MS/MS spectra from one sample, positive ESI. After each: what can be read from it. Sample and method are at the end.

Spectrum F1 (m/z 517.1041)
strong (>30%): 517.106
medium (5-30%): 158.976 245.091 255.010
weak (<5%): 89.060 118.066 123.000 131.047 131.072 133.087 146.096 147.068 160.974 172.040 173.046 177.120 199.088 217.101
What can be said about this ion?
By mass alone: 146.096 C10H12N+, 89.060 C4H9O2+. No confident formula. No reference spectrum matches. Observed at 2.9 min.

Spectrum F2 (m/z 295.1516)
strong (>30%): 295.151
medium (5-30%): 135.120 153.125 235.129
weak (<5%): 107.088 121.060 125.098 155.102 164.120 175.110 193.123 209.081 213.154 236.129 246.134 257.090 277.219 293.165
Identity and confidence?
Best ion formula, uncertain: C14H24NaO5+. Observed at 2.9 min.
Ranked candidates for C14H24O5 [M+Na]+: CC(=O)OC1CC(C(C)(C)O)C(OC(C)=O)CC1C (0.10) | something else (0.90)

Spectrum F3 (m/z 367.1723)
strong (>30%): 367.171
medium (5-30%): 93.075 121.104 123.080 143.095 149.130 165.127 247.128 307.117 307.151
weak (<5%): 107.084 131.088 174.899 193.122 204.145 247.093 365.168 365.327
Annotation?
Mass differences fit C2H4O2 to 307.151. Best ion formula, uncertain: C17H28NaO7+. Observed at 2.9 min.

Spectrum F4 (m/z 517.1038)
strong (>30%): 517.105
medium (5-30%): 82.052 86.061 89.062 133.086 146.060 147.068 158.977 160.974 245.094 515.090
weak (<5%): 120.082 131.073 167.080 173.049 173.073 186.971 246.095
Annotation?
Assigned ions: 160.974 C4H2ClN2O3+, 158.977 C7H5Cl2+, 146.060 C9H8NO+, 86.061 C4H8NO+. Best ion formula, uncertain: C24H23Cl2N4O5+. Observed at 2.9 min.
Ranked candidates for C24H22Cl2N4O5 [M+H]+: O=C1NCCN(c2ccc(OCC3COC(Cn4ccnc4)(c4ccc(Cl)cc4Cl)O3)cc2)C1=O (0.22) | something else (0.78)

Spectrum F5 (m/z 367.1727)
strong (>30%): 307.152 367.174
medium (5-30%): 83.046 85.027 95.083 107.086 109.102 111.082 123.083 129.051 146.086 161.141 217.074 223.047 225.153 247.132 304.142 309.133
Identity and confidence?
Mass differences fit C2H4O2 to 307.152. By mass alone: 107.086 C8H11+. No confident formula. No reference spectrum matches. Observed at 2.9 min.

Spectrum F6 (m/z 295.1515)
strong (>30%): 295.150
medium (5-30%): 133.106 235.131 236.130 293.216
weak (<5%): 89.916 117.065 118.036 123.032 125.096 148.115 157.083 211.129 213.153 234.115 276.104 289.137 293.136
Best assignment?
Mass differences fit C2H4O2 to 235.131. Best ion formula, uncertain: C14H24NaO5+. A better scan would help confirm this. Observed at 2.9 min.

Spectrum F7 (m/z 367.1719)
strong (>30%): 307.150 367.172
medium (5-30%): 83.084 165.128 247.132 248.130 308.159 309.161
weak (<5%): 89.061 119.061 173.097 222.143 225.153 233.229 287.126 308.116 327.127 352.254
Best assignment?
Mass differences fit C2H4O2 to 307.150. Fragments: 307.150 C15H24NaO5+, 247.132 C15H19O3+. Best ion formula, uncertain: C17H28NaO7+. Observed at 2.9 min.

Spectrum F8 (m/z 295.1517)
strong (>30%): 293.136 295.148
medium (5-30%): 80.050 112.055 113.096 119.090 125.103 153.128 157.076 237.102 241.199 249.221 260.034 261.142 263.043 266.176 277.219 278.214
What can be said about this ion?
By mass alone: 157.076 C10H9N2+, 113.096 C7H13O+, 80.050 C5H6N+. No confident formula. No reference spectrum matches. Observed at 2.9 min.

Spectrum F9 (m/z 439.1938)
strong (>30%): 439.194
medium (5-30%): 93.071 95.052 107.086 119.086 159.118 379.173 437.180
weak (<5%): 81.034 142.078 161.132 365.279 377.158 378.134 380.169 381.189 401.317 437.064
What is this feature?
Mass differences fit C2H4O2 to 379.173. Best ion formula, uncertain: C20H32NaO9+. Observed at 3.0 min.

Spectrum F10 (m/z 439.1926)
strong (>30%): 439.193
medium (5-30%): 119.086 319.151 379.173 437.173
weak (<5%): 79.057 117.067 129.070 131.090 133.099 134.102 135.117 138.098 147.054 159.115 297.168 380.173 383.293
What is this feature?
Best ion formula, uncertain: C20H32NaO9+. Observed at 3.0 min.

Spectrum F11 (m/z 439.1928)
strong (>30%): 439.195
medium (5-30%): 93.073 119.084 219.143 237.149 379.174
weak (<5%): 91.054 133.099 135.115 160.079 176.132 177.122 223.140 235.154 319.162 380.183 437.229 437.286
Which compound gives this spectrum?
Best ion formula, uncertain: C20H32NaO9+. A better scan would help confirm this. Observed at 3.0 min.

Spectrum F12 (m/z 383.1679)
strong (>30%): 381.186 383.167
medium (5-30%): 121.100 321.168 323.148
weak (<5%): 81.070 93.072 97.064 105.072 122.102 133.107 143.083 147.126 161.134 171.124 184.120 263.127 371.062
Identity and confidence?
Likely formula C17H28O8 ([M+Na]+, ion C17H28NaO8+). Observed at 3.0 min.

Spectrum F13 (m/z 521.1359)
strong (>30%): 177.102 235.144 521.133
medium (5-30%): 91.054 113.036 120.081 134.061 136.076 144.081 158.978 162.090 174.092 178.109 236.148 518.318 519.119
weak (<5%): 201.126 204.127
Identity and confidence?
Best ion formula, uncertain: C22H26ClN6O5S+. Observed at 3.0 min.

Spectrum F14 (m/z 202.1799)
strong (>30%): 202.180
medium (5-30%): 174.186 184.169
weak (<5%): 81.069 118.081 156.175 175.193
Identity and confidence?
Mass differences fit H2O to 184.169, CO to 174.186, CH2O2 to 156.175. Likely formula C11H23NO2 ([M+H]+, ion C11H24NO2+). A better scan would help confirm this. Observed at 3.0 min.

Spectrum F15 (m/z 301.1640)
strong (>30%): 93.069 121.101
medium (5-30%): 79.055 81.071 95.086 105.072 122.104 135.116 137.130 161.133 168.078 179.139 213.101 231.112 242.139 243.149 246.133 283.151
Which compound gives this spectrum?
Mass differences fit C6H12O6 to 121.101. Assigned ions: 121.101 C9H13+, 93.069 C7H9+. Best ion formula, uncertain: C15H25O6+. Observed at 3.0 min.

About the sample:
Sample origin: Homo sapiens
Instrument: maXis
This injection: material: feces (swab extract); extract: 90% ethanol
Dataset: AMG 500 09202016
Keywords: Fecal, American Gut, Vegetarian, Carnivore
